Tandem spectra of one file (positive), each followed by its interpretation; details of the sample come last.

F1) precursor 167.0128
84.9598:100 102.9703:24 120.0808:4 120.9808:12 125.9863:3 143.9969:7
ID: Likely inorganic or metal-containing ion. (p = 0.80). Elutes at 2.8 min.

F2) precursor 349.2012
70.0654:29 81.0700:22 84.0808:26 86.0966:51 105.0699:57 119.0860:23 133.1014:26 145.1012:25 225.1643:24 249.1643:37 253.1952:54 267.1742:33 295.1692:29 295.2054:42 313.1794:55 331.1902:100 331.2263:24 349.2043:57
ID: Reads as calcium adduct ion (CaC15H32N3O2Na+). (p = 0.52). Elutes at 2.7 min.

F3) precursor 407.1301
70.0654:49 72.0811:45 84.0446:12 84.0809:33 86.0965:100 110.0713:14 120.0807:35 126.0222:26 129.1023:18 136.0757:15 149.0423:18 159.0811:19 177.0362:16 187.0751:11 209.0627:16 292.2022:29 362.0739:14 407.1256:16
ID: Neutral losses: C2H7N to 362.0739. Fragments with one fitting formula: 129.1023 C6H13N2O+, 120.0807 C8H10N+, 110.0713 C5H8N3+, 86.0965 C5H12N+, 84.0809 C5H10N+, 84.0446 C4H6NO+, 72.0811 C4H10N+, 70.0654 C4H8N+. Elutes at 2.7 min.

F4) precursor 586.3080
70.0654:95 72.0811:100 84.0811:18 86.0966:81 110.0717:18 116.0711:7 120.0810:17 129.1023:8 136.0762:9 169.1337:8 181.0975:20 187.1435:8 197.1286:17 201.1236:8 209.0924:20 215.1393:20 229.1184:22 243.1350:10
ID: Tentatively CCC(C)C(NC(=O)C(CCC(=O)O)NC(=O)C(N)C(C)C)C(=O)N1CCCC1C(=O)NC(CCC(=O)O)C(=O)O or a related isomer (C26H43N5O10, [M+H]+). Class: Polypeptides. (p = 0.52). Elutes at 2.7 min.
Assigned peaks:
  70.0654: C4H8N+
  72.0811: C4H10N+
  84.0811: C5H10N+
  86.0966: C5H12N+
  110.0717: C5H8N3+
  116.0711: C5H10NO2+
  120.0810: C8H10N+
  129.1023: C6H13N2O+
  136.0762: C8H10NO+
  169.1337: C9H17N2O+
  181.0975: C9H13N2O2+
  187.1435: C9H19N2O2+
  197.1286: C10H17N2O2+
  201.1236: C9H17N2O3+
  209.0924: C10H13N2O3+
  215.1393: C10H19N2O3+
  229.1184: C10H17N2O4+
  243.1350: C11H19N2O4+

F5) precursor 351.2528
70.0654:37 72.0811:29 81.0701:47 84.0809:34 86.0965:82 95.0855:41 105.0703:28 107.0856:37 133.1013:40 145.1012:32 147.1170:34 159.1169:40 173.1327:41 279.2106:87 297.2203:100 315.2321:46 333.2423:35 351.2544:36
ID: Neutral losses: H2O to 333.2423, 2 H2O to 315.2321, 3 H2O to 297.2203. Fragments with one fitting formula: 173.1327 C13H17+, 159.1169 C12H15+, 147.1170 C11H15+, 145.1012 C11H13+, 133.1013 C10H13+, 107.0856 C8H11+, 105.0703 C8H9+, 95.0855 C7H11+, 86.0965 C5H12N+, 84.0809 C5H10N+, 81.0701 C6H9+, 72.0811 C4H10N+, 70.0654 C4H8N+. Elutes at 2.8 min.

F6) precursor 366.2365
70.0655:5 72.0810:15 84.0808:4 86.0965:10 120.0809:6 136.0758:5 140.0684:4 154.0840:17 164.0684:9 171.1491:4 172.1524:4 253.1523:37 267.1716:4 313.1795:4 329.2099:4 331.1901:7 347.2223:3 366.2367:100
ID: Ion C17H33N3NaO4+, likely [M+Na]+ of C17H33N3O4; structure open. (p = 0.88). Elutes at 2.8 min.
Assigned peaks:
  70.0655: C4H8N+
  72.0810: C4H10N+
  84.0808: C5H10N+
  86.0965: C5H12N+
  120.0809: C8H10N+
  136.0758: C8H10NO+
  140.0684: C5H11NNaO2+
  154.0840: C6H13NNaO2+
  164.0684: C7H11NNaO2+
  171.1491: C9H19N2O+
  253.1523: C11H22N2NaO3+
  267.1716: C14H23N2O3+
  366.2367: C17H33N3NaO4+ (precursor)

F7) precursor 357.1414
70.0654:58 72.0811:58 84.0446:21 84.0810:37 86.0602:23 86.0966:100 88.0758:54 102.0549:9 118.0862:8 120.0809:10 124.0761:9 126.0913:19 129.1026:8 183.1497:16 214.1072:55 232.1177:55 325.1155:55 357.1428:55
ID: Neutral losses: CH4O to 325.1155. Fragments with one fitting formula: 129.1026 C6H13N2O+, 124.0761 C7H10NO+, 120.0809 C8H10N+, 118.0862 C5H12NO2+, 102.0549 C4H8NO2+, 88.0758 C4H10NO+, 86.0966 C5H12N+, 86.0602 C4H8NO+, 84.0810 C5H10N+, 84.0446 C4H6NO+, 72.0811 C4H10N+, 70.0654 C4H8N+. Elutes at 2.8 min.

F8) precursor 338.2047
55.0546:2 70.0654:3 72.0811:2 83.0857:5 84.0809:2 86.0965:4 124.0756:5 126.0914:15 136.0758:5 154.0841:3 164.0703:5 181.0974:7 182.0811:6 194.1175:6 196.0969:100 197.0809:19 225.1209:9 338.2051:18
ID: Ion C15H29N3NaO4+, likely [M+Na]+ of C15H29N3O4; structure open. A better scan would help confirm this. (p = 0.82). Elutes at 2.8 min.
Assigned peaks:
  83.0857: C6H11+
  86.0965: C5H12N+
  124.0756: C7H10NO+
  126.0914: C7H12NO+
  136.0758: C8H10NO+
  164.0703: C9H10NO2+
  181.0974: C9H13N2O2+
  182.0811: C9H12NO3+
  194.1175: C11H16NO2+
  196.0969: C10H14NO3+
  197.0809: C10H13O4+
  225.1209: C9H18N2NaO3+
  338.2051: C15H29N3NaO4+ (precursor)
